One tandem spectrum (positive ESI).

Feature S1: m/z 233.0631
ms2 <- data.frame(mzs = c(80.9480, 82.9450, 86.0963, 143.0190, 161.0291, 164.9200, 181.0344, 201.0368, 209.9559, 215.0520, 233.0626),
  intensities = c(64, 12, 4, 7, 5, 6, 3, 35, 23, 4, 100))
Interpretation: C7H14NaO7+; most likely C7H14O7 as [M+Na]+. No structure assigned. RT 21 s.

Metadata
Source given for the study: environmental samples
Mass spectrometer: Q Exactive
Preparation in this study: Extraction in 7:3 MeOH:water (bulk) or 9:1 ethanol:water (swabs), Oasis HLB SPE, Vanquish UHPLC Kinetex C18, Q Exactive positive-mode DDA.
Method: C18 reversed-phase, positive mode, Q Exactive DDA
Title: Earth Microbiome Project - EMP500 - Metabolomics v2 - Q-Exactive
